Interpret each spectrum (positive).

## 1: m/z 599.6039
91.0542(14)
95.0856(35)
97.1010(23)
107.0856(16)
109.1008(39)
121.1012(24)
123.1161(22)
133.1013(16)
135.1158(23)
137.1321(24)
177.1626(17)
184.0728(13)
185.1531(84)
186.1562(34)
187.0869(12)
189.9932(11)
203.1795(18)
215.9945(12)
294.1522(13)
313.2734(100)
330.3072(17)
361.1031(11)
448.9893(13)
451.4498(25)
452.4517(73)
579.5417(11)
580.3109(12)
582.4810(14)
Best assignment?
By mass alone: 137.1321 C10H17+, 133.1013 C10H13+, 123.1161 C9H15+, 121.1012 C9H13+, 109.1008 C8H13+, 107.0856 C8H11+, 97.1010 C7H13+, 95.0856 C7H11+, 91.0542 C7H7+. No formula scored well. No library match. RT = 67.8 min

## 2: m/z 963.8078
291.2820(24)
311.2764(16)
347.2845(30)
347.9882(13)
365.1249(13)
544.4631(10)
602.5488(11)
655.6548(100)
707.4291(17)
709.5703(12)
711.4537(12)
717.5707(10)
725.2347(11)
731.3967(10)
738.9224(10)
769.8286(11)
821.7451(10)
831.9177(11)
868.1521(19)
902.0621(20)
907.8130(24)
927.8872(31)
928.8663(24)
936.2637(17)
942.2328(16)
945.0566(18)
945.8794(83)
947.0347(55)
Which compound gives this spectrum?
Ion formula probably C61H107N2O6+. Another ion of the same compound would help confirm this. RT = 70.5 min

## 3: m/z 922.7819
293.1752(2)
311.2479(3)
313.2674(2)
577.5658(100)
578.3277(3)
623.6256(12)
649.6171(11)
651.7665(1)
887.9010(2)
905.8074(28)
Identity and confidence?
Ion formula probably C59H104NO6+. RT = 70.6 min

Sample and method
Source: Mus musculus
Instrument: LTQ Orbitrap Velos
Material: brain cortex
Treatment: wild-type West Nile virus
Strain: C57BL/6J
Method: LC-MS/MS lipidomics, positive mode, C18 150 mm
Time: 1 days
Extract: MPLEx chloroform/methanol, lipid phase
Study: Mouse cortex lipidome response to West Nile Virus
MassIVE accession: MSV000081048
